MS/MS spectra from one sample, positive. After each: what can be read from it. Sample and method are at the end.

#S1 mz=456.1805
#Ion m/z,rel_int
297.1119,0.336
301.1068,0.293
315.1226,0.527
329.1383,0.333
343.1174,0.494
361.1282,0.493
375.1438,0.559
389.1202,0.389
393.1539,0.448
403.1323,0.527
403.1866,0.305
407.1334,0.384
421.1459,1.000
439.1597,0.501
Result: Reads as metal adduct ion. Confidence 0.55. RT = 3.7 min

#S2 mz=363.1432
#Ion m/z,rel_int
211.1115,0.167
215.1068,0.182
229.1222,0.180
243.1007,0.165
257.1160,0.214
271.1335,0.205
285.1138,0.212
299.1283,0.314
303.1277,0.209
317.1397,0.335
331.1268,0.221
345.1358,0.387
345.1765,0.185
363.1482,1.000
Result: Mass differences fit CH2O2 + H2O to 299.1283. RT = 3.5 min

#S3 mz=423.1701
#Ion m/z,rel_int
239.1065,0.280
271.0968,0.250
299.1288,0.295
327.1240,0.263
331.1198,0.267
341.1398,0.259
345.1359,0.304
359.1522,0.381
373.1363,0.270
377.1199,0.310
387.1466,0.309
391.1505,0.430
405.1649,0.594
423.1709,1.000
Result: Likely calcium adduct ion: CaC17H34NO6Cl+. Confidence 0.55. RT = 3.2 min

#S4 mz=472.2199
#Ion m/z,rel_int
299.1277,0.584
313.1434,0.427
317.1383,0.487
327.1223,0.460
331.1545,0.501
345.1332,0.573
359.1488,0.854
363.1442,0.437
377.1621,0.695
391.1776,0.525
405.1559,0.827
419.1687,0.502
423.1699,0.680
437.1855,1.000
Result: Composition C22H34NO10+; not identified further. Confidence 0.99. RT = 4.4 min.
Peak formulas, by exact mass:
313.1434 = C19H21O4+
327.1223 = C19H19O5+
331.1545 = C19H23O5+
345.1332 = C19H21O6+
359.1488 = C20H23O6+
363.1442 = C19H23O7+
405.1559 = C21H25O8+ (CH9NO2 lost)
419.1687 = C22H27O8+ (2 H2O + NH3 lost)

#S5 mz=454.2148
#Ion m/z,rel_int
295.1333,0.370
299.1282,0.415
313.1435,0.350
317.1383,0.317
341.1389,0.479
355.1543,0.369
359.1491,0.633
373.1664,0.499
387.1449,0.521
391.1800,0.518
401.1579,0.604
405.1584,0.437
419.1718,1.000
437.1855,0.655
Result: No annotation. RT = 4.2 min

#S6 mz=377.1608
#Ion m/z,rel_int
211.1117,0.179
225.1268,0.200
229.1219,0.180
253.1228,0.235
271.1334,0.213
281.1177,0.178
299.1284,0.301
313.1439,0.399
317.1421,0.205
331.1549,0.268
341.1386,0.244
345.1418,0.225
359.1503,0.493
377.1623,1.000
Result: Mass differences fit H2O to 359.1503, 2 H2O to 341.1386, CH2O2 to 331.1549, CH2O2 + H2O to 313.1439. Candidate ion formulas, none certain: C20H25O7+ (86% of fragment height); C21H21N4O3+ (95% of fragment height). The first would be C20H24O7 as [M+H]+. Assuming C20H25O7+: fragment formulas: 359.1503 C20H23O6+, 341.1386 C20H21O5+, 331.1549 C19H23O5+, 313.1439 C19H21O4+, 299.1284 C18H19O4+, 281.1177 C18H17O3+, 271.1334 C17H19O3+, 253.1228 C17H17O2+, 229.1219 C15H17O2+, 225.1268 C16H17O+, 211.1117 C15H15O+. RT = 3.7 min

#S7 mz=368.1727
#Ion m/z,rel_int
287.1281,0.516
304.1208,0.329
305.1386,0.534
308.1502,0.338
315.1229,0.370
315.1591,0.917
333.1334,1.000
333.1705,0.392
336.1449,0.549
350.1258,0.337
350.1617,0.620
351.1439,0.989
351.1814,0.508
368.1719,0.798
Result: Mass differences fit H2O to 350.1617. RT = 3.6 min

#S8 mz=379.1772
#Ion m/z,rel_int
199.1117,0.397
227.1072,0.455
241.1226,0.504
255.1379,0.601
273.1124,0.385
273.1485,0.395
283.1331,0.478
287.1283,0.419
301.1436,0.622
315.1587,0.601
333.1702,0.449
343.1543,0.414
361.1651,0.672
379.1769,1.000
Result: Likely calcium adduct ion: CaC16H34NO4Cl+. Confidence 0.53. RT = 4.2 min

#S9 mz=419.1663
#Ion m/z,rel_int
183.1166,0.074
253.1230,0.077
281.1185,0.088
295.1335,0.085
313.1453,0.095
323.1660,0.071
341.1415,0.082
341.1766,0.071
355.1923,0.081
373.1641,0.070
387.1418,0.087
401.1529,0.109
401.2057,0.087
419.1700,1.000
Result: Best ion formula, uncertain: C20H28NaO8+. This ion alone may not settle the call. Confidence 0.72. RT = 4.6 min.
Peak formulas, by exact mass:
183.1166 = C14H15+
253.1230 = C17H17O2+
281.1185 = C18H17O3+
295.1335 = C19H19O3+
373.1641 = C19H26NaO6+ (CH2O2 lost)
387.1418 = C19H24NaO7+ (CH4O lost)
419.1700 = C20H28NaO8+ precursor

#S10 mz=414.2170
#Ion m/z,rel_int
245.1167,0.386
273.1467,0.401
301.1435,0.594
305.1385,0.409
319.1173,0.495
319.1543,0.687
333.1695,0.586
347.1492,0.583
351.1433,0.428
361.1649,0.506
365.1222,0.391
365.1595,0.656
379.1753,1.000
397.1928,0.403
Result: Likely calcium adduct ion: CaC16H39N2O5Cl+. Confidence 0.52. RT = 4.5 min

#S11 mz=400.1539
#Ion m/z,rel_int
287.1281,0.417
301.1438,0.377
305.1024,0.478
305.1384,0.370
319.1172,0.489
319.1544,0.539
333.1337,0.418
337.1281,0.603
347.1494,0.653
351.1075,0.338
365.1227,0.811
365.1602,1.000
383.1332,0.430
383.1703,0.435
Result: Reads as metal adduct ion. Confidence 0.61. RT = 3.7 min

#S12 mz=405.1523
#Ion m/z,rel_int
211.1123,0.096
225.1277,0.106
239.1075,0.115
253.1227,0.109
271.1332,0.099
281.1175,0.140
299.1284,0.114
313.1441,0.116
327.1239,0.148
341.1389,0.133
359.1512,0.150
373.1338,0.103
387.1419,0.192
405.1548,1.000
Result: Best ion formula, uncertain: C21H25O8+. This ion alone may not settle the call. Confidence 0.75. RT = 3.7 min.
Peak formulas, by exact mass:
211.1123 = C15H15O+
225.1277 = C16H17O+
239.1075 = C16H15O2+
253.1227 = C17H17O2+
271.1332 = C17H19O3+
281.1175 = C18H17O3+
299.1284 = C18H19O4+
313.1441 = C19H21O4+ (C2H4O4 lost)
327.1239 = C19H19O5+ (C2H6O3 lost)
341.1389 = C20H21O5+ (CH2O2 + H2O lost)
387.1419 = C21H23O7+ (H2O lost)
405.1548 = C21H25O8+ precursor

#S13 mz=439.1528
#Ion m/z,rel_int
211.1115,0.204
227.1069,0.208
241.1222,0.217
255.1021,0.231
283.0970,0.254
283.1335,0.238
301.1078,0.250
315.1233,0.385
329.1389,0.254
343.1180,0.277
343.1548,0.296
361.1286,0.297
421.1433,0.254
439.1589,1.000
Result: Reads as metal adduct ion. Confidence 0.56. RT = 4.0 min

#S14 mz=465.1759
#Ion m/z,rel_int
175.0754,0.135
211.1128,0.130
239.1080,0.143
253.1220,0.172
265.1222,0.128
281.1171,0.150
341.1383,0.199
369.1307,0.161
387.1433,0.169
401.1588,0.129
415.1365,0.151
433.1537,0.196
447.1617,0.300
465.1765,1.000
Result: Best ion formula, uncertain: C23H29O10+. Confidence 0.82. RT = 3.9 min.
Peak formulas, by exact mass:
175.0754 = C11H11O2+
211.1128 = C15H15O+
239.1080 = C16H15O2+
253.1220 = C17H17O2+
265.1222 = C18H17O2+
281.1171 = C18H17O3+
341.1383 = C20H21O5+
387.1433 = C21H23O7+ (C2H6O3 lost)
401.1588 = C22H25O7+ (CH2O2 + H2O lost)
465.1765 = C23H29O10+ precursor

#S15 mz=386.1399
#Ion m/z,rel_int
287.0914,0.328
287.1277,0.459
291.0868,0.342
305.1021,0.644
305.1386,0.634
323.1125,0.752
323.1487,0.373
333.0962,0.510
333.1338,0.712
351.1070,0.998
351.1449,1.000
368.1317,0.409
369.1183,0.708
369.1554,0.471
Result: Reads as metal adduct ion. This scan alone may not settle the call. Confidence 0.69. RT = 3.0 min

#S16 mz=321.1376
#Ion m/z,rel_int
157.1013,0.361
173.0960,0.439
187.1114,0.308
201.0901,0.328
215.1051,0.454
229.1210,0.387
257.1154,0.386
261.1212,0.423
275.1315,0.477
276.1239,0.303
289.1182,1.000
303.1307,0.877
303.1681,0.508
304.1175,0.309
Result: Reads as metal adduct ion. Confidence 0.56. RT = 3.0 min

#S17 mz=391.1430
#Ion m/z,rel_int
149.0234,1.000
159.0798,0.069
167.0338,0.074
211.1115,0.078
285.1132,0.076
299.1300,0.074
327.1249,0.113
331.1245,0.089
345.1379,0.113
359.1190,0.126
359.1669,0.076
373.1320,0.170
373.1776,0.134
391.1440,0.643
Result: Mass differences fit H2O to 373.1320, CH2O2 to 345.1379. Candidate ion formulas, none certain: C18H23N4O4S+ (83% of fragment height). The first would be C18H22N4O4S as [M+H]+. Assuming C18H23N4O4S+: main product ions: 373.1320 C18H21N4O3S+, 359.1190 C17H19N4O3S+, 345.1379 C17H21N4O2S+, 167.0338 C8H7O4+, 159.0798 C11H11O+, 149.0234 C8H5O3+. RT = 3.1 min

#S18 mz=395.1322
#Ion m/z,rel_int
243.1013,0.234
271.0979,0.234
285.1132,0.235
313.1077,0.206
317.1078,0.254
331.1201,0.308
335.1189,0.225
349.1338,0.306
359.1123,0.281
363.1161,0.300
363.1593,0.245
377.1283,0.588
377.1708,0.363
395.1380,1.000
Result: Mass differences fit 2 H2O to 359.1123. RT = 3.0 min

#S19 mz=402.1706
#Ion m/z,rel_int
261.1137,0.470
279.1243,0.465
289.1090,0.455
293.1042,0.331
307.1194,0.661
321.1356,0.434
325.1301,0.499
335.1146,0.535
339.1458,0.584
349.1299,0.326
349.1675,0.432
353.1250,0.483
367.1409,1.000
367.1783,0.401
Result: Reads as metal adduct ion. Confidence 0.56. RT = 4.1 min

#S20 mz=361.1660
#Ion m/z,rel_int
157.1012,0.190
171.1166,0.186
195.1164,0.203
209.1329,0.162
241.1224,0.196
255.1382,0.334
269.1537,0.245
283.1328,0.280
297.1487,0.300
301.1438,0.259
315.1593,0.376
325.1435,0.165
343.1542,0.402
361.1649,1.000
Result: C20H25O6+; most likely C20H24O6 as [M+H]+. No structure assigned. Confidence 0.85. RT = 4.4 min.
Peak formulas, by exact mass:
157.1012 = C12H13+
171.1166 = C13H15+
195.1164 = C15H15+
209.1329 = C16H17+
241.1224 = C16H17O2+
255.1382 = C17H19O2+
269.1537 = C18H21O2+ (C2H4O4 lost)
283.1328 = C18H19O3+ (C2H6O3 lost)
297.1487 = C19H21O3+ (CH2O2 + H2O lost)
301.1438 = C18H21O4+ (C2H4O2 lost)
315.1593 = C19H23O4+ (CH2O2 lost)
325.1435 = C20H21O4+ (2 H2O lost)
343.1542 = C20H23O5+ (H2O lost)
361.1649 = C20H25O6+ precursor

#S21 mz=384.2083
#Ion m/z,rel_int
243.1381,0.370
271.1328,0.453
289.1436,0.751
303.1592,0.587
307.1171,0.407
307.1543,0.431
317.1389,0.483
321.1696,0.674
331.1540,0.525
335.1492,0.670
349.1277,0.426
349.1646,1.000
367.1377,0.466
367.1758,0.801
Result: Likely calcium adduct ion: CaC13H36N4O4S+. Confidence 0.64. RT = 4.6 min

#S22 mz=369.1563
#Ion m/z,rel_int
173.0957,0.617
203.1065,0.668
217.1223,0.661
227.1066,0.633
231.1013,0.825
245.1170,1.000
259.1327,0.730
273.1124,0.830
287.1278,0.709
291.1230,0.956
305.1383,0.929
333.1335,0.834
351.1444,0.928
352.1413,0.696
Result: C18H25O8+; most likely C18H24O8 as [M+H]+. No structure assigned. Confidence 0.87. RT = 3.5 min.
Peak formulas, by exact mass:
173.0957 = C12H13O+
203.1065 = C13H15O2+
217.1223 = C14H17O2+
227.1066 = C15H15O2+
231.1013 = C14H15O3+
245.1170 = C15H17O3+
259.1327 = C16H19O3+
273.1124 = C16H17O4+ (C2H8O4 lost)
287.1278 = C17H19O4+ (CH6O4 lost)
291.1230 = C16H19O5+ (C2H6O3 lost)
305.1383 = C17H21O5+ (CH2O2 + H2O lost)
333.1335 = C18H21O6+ (2 H2O lost)
351.1444 = C18H23O7+ (H2O lost)

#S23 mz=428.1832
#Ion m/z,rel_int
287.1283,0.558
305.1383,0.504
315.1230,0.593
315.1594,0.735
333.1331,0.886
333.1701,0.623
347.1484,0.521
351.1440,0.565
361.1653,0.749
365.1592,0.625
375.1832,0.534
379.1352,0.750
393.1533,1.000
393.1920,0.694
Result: Reads as metal adduct ion. Confidence 0.55. RT = 4.6 min

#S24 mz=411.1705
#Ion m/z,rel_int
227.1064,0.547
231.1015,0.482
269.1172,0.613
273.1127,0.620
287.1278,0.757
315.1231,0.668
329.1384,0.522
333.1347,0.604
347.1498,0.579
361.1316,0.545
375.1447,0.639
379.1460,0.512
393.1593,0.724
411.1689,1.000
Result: Likely calcium adduct ion: CaC16H34NO6Cl+. This scan alone may not settle the call. Confidence 0.72. RT = 3.6 min

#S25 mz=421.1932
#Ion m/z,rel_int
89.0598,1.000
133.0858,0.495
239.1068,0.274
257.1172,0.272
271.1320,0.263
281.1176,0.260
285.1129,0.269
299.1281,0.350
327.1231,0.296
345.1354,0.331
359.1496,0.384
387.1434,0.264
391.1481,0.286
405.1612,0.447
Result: Low-mass fragments fit 89.0598 C4H9O2+. Commonly read as 89.0598 (polyethylene glycol unit), though other structures fit. RT = 3.5 min

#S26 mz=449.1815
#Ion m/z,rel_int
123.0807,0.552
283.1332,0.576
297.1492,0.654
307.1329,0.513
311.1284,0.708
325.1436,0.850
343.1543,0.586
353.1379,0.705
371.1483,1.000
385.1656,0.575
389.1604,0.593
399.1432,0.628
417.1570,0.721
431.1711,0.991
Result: Reads as metal adduct ion. Confidence 0.62. RT = 4.3 min

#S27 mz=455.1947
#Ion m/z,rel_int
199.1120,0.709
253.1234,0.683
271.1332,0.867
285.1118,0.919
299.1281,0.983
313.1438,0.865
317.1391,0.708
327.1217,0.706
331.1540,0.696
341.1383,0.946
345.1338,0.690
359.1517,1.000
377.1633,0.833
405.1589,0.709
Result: Likely calcium adduct ion: CaC16H37N3O7S+. Confidence 0.56. RT = 4.2 min

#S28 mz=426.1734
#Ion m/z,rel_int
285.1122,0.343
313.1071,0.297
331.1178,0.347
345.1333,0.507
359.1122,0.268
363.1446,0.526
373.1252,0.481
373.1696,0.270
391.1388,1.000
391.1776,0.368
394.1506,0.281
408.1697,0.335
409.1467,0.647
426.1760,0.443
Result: Mass differences fit NH3 to 409.1467. RT = 3.6 min

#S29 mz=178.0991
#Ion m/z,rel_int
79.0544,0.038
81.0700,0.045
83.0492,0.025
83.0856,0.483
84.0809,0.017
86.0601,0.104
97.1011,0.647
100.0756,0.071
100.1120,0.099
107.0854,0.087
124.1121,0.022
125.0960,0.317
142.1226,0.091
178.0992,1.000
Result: Tentatively 8-chlorooctanamide, NC(=O)CCCCCCCCl (C8H16ClNO, [M+H]+). Likely class: Fatty Acyls. Confidence 0.64. RT = 4.5 min.
Peak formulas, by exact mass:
79.0544 = C6H7+ (C2H10ClNO lost)
81.0700 = C6H9+ (C2H8ClNO lost)
83.0856 = C6H11+ (C2H6ClNO lost)
86.0601 = C4H8NO+ (C4H9Cl lost)
97.1011 = C7H13+ (CH4ClNO lost)
100.0756 = C5H10NO+ (C3H7Cl lost)
100.1120 = C6H14N+ (C2H3ClO lost)
142.1226 = C8H16NO+ (HCl lost)
178.0992 = C8H17ClNO+ precursor
Chance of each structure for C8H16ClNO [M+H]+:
0.64 8-chlorooctanamide, NC(=O)CCCCCCCCl
0.36 something else

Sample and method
Source given for the study: environmental samples
Instrument: Q Exactive
Material: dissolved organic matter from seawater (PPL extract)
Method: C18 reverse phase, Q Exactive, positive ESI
Extract: solid phase extraction (PPL), methanol
Data set: Lab ETNP 2017 and 2018
Keywords: DOM, marine metabolomes
